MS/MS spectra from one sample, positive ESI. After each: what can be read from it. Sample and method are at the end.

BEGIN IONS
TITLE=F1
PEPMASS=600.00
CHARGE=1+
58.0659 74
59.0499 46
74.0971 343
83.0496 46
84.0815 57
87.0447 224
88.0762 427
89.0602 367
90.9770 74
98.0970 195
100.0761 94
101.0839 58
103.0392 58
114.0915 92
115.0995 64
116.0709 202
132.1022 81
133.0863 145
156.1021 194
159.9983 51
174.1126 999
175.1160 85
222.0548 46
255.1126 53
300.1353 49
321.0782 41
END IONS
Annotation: Low-mass fragments fit 174.1126 C8H16NO3+, 156.1021 C8H14NO2+, 133.0863 C6H13O3+, 132.1022 C6H14NO2+, 116.0709 C5H10NO2+, 114.0915 C6H12NO+, 103.0392 C4H7O3+, 100.0761 C5H10NO+, 98.0970 C6H12N+, 89.0602 C4H9O2+, 88.0762 C4H10NO+, 87.0447 C4H7O2+, 84.0815 C5H10N+, 74.0971 C4H12N+. Retention 4.4 min.

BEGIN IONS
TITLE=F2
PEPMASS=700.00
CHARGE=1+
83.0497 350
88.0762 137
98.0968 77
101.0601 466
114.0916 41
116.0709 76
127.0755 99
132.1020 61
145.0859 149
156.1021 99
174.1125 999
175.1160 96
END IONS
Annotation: Low-mass fragments fit 174.1125 C8H16NO3+, 156.1021 C8H14NO2+, 145.0859 C7H13O3+, 132.1020 C6H14NO2+, 127.0755 C7H11O2+, 116.0709 C5H10NO2+, 101.0601 C5H9O2+, 98.0968 C6H12N+, 88.0762 C4H10NO+, 83.0497 C5H7O+. Retention 4.5 min.

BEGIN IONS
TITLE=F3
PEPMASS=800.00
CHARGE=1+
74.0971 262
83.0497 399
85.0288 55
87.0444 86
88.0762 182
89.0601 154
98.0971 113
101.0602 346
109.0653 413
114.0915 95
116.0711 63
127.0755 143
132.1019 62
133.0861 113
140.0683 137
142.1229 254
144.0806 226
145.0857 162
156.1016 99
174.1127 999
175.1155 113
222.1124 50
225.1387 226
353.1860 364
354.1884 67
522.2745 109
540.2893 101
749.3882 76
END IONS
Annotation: Low-mass fragments fit 174.1127 C8H16NO3+, 145.0857 C7H13O3+, 144.0806 C10H10N+, 142.1229 C8H16NO+, 133.0861 C6H13O3+, 132.1019 C6H14NO2+, 127.0755 C7H11O2+, 116.0711 C5H10NO2+, 114.0915 C6H12NO+, 109.0653 C7H9O+, 101.0602 C5H9O2+, 98.0971 C6H12N+, 89.0601 C4H9O2+, 88.0762 C4H10NO+, 87.0444 C4H7O2+, 85.0288 C4H5O2+, 83.0497 C5H7O+, 74.0971 C4H12N+. Retention 4.5 min.

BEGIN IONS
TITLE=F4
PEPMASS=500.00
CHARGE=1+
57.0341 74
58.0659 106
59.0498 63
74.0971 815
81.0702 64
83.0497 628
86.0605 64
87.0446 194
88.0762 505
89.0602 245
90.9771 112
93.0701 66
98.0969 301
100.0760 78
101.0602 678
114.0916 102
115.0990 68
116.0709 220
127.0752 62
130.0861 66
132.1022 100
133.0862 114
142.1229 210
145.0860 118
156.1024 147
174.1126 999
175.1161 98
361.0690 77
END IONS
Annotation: Low-mass fragments fit 174.1126 C8H16NO3+, 156.1024 C8H14NO2+, 145.0860 C7H13O3+, 142.1229 C8H16NO+, 133.0862 C6H13O3+, 132.1022 C6H14NO2+, 130.0861 C6H12NO2+, 127.0752 C7H11O2+, 116.0709 C5H10NO2+, 114.0916 C6H12NO+, 101.0602 C5H9O2+, 100.0760 C5H10NO+, 98.0969 C6H12N+, 93.0701 C7H9+, 89.0602 C4H9O2+, 88.0762 C4H10NO+, 87.0446 C4H7O2+, 86.0605 C4H8NO+, 83.0497 C5H7O+, 81.0702 C6H9+, 74.0971 C4H12N+, 57.0341 C3H5O+. Retention 4.5 min.

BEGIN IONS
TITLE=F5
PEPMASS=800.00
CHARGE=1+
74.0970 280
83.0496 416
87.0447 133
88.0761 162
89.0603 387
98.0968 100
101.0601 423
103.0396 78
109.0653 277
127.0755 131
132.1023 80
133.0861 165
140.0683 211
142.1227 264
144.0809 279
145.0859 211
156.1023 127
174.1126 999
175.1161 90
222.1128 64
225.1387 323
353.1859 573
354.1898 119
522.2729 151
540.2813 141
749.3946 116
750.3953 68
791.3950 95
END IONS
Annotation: Low-mass fragments fit 174.1126 C8H16NO3+, 156.1023 C8H14NO2+, 145.0859 C7H13O3+, 144.0809 C10H10N+, 142.1227 C8H16NO+, 133.0861 C6H13O3+, 132.1023 C6H14NO2+, 127.0755 C7H11O2+, 109.0653 C7H9O+, 103.0396 C4H7O3+, 101.0601 C5H9O2+, 98.0968 C6H12N+, 89.0603 C4H9O2+, 88.0761 C4H10NO+, 87.0447 C4H7O2+, 83.0496 C5H7O+, 74.0970 C4H12N+. Retention 4.5 min.

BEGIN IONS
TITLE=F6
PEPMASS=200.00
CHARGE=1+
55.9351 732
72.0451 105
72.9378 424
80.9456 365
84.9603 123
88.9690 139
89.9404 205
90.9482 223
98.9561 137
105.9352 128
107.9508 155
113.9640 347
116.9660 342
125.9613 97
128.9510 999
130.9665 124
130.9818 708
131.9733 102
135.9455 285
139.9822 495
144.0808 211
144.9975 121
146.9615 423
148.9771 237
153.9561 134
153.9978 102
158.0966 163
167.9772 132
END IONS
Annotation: Likely inorganic or metal-containing ion. (p = 0.80). Retention 4.5 min.

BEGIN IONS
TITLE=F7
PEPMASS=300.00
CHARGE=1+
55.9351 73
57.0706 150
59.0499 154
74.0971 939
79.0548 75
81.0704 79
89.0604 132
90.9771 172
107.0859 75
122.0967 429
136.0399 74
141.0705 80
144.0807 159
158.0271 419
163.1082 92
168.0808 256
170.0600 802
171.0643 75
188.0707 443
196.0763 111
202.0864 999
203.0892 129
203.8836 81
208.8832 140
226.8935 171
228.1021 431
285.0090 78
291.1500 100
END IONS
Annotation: Low-mass fragments fit 89.0604 C4H9O2+, 81.0704 C6H9+, 79.0548 C6H7+, 74.0971 C4H12N+. Retention 4.5 min.

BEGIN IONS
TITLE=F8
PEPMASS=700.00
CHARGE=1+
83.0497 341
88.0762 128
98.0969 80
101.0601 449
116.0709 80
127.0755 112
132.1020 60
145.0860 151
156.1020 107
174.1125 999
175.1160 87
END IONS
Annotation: Low-mass fragments fit 174.1125 C8H16NO3+, 156.1020 C8H14NO2+, 145.0860 C7H13O3+, 132.1020 C6H14NO2+, 127.0755 C7H11O2+, 116.0709 C5H10NO2+, 101.0601 C5H9O2+, 98.0969 C6H12N+, 88.0762 C4H10NO+, 83.0497 C5H7O+. Retention 4.5 min.

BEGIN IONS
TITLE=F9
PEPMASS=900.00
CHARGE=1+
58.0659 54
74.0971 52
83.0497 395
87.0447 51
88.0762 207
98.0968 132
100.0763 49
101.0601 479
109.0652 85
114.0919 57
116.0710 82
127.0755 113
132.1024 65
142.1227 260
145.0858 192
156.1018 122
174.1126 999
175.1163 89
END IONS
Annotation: Low-mass fragments fit 174.1126 C8H16NO3+, 156.1018 C8H14NO2+, 145.0858 C7H13O3+, 142.1227 C8H16NO+, 132.1024 C6H14NO2+, 127.0755 C7H11O2+, 116.0710 C5H10NO2+, 114.0919 C6H12NO+, 109.0652 C7H9O+, 101.0601 C5H9O2+, 98.0968 C6H12N+, 88.0762 C4H10NO+, 87.0447 C4H7O2+, 83.0497 C5H7O+, 74.0971 C4H12N+. Retention 4.5 min.

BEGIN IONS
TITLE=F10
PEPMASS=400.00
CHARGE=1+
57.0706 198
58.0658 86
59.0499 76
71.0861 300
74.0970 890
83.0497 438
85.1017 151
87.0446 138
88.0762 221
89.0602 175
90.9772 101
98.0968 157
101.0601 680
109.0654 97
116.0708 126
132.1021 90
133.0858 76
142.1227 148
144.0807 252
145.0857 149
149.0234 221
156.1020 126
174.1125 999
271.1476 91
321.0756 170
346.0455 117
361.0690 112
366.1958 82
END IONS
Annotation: Low-mass fragments fit 174.1125 C8H16NO3+, 156.1020 C8H14NO2+, 144.0807 C10H10N+, 142.1227 C8H16NO+, 133.0858 C6H13O3+, 132.1021 C6H14NO2+, 116.0708 C5H10NO2+, 109.0654 C7H9O+, 101.0601 C5H9O2+, 98.0968 C6H12N+, 89.0602 C4H9O2+, 88.0762 C4H10NO+, 87.0446 C4H7O2+, 85.1017 C6H13+, 83.0497 C5H7O+, 74.0970 C4H12N+, 71.0861 C5H11+. Retention 4.5 min.

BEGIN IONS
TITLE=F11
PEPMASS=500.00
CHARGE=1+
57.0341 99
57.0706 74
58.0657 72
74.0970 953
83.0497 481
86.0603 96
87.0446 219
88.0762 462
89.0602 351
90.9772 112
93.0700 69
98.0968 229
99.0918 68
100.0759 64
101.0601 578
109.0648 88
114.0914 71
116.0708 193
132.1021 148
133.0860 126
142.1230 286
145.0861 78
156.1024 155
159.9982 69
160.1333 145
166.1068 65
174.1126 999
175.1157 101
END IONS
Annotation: Low-mass fragments fit 174.1126 C8H16NO3+, 160.1333 C8H18NO2+, 156.1024 C8H14NO2+, 145.0861 C7H13O3+, 142.1230 C8H16NO+, 133.0860 C6H13O3+, 132.1021 C6H14NO2+, 116.0708 C5H10NO2+, 114.0914 C6H12NO+, 109.0648 C7H9O+, 101.0601 C5H9O2+, 100.0759 C5H10NO+, 99.0918 C5H11N2+, 98.0968 C6H12N+, 93.0700 C7H9+, 89.0602 C4H9O2+, 88.0762 C4H10NO+, 87.0446 C4H7O2+, 86.0603 C4H8NO+, 83.0497 C5H7O+, 74.0970 C4H12N+, 58.0657 C3H8N+, 57.0341 C3H5O+. Retention 4.5 min.

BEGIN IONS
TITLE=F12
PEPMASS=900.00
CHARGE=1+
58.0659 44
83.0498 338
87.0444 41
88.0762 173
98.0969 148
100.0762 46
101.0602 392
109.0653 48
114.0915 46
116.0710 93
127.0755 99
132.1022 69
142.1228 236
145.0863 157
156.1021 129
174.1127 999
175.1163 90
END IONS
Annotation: Low-mass fragments fit 174.1127 C8H16NO3+, 156.1021 C8H14NO2+, 145.0863 C7H13O3+, 142.1228 C8H16NO+, 132.1022 C6H14NO2+, 127.0755 C7H11O2+, 116.0710 C5H10NO2+, 101.0602 C5H9O2+, 98.0969 C6H12N+, 88.0762 C4H10NO+, 83.0498 C5H7O+. Retention 4.5 min.

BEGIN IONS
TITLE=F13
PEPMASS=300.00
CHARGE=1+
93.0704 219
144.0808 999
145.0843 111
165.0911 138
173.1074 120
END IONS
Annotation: Low-mass fragments fit 93.0704 C7H9+. Retention 4.5 min.

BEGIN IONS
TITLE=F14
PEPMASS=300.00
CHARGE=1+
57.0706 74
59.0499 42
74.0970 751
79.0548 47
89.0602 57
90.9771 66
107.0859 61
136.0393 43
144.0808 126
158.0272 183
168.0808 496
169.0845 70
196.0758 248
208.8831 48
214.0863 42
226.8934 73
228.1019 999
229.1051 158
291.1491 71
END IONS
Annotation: Low-mass fragments fit 89.0602 C4H9O2+, 74.0970 C4H12N+. Retention 4.5 min.

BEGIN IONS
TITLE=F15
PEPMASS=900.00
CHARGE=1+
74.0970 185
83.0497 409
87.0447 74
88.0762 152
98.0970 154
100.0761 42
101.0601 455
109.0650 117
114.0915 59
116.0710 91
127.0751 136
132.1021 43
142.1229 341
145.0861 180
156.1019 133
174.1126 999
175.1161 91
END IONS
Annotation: Low-mass fragments fit 174.1126 C8H16NO3+, 156.1019 C8H14NO2+, 145.0861 C7H13O3+, 142.1229 C8H16NO+, 127.0751 C7H11O2+, 116.0710 C5H10NO2+, 114.0915 C6H12NO+, 109.0650 C7H9O+, 101.0601 C5H9O2+, 98.0970 C6H12N+, 88.0762 C4H10NO+, 87.0447 C4H7O2+, 83.0497 C5H7O+, 74.0970 C4H12N+. Retention 4.4 min.

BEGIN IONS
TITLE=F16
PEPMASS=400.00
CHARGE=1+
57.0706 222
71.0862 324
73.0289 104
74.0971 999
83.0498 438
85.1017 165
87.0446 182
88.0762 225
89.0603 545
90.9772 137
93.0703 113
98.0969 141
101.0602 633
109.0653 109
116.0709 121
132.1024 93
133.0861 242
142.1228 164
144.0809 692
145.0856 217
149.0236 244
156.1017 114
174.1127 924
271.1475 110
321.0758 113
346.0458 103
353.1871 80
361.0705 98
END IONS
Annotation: Low-mass fragments fit 174.1127 C8H16NO3+, 156.1017 C8H14NO2+, 144.0809 C10H10N+, 142.1228 C8H16NO+, 133.0861 C6H13O3+, 132.1024 C6H14NO2+, 116.0709 C5H10NO2+, 109.0653 C7H9O+, 101.0602 C5H9O2+, 98.0969 C6H12N+, 93.0703 C7H9+, 89.0603 C4H9O2+, 88.0762 C4H10NO+, 87.0446 C4H7O2+, 85.1017 C6H13+, 83.0498 C5H7O+, 74.0971 C4H12N+, 73.0289 C3H5O2+, 71.0862 C5H11+. Retention 4.5 min.

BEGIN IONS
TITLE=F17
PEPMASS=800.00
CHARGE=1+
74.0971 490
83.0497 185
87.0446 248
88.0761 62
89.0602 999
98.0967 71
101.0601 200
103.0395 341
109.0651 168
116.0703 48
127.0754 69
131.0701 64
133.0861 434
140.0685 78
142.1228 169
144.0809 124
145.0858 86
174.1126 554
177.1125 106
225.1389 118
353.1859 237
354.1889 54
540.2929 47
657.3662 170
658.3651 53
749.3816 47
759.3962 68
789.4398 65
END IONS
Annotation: Low-mass fragments fit 174.1126 C8H16NO3+, 145.0858 C7H13O3+, 144.0809 C10H10N+, 142.1228 C8H16NO+, 133.0861 C6H13O3+, 131.0701 C6H11O3+, 127.0754 C7H11O2+, 109.0651 C7H9O+, 103.0395 C4H7O3+, 101.0601 C5H9O2+, 98.0967 C6H12N+, 89.0602 C4H9O2+, 88.0761 C4H10NO+, 87.0446 C4H7O2+, 83.0497 C5H7O+, 74.0971 C4H12N+. Retention 4.4 min.

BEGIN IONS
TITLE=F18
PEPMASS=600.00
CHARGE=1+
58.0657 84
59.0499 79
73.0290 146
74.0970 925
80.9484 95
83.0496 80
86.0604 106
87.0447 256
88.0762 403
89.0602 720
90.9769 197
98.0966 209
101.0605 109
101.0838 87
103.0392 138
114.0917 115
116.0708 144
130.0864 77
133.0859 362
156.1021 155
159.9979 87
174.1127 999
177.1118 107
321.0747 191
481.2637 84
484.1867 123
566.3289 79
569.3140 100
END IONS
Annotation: Low-mass fragments fit 174.1127 C8H16NO3+, 156.1021 C8H14NO2+, 133.0859 C6H13O3+, 130.0864 C6H12NO2+, 116.0708 C5H10NO2+, 114.0917 C6H12NO+, 103.0392 C4H7O3+, 98.0966 C6H12N+, 89.0602 C4H9O2+, 88.0762 C4H10NO+, 87.0447 C4H7O2+, 86.0604 C4H8NO+, 83.0496 C5H7O+, 74.0970 C4H12N+, 73.0290 C3H5O2+, 58.0657 C3H8N+. Retention 4.5 min.

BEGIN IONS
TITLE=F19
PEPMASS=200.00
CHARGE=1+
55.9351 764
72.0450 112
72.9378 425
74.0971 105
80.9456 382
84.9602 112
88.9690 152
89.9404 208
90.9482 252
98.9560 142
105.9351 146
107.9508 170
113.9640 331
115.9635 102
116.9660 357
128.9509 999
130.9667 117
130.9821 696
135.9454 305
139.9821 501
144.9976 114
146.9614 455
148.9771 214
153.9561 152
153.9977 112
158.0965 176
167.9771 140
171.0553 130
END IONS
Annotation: Likely inorganic or metal-containing ion. (p = 0.80). Retention 4.5 min.

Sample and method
Instrument: Q Exactive HF
Preparation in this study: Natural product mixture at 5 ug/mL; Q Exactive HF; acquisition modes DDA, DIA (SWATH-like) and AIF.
Run details: dose: 5 ug/mL; material: mixture of natural product standards; run type: standard; method: data-independent acquisition (DIA/SWATH), Q Exactive HF
Dataset: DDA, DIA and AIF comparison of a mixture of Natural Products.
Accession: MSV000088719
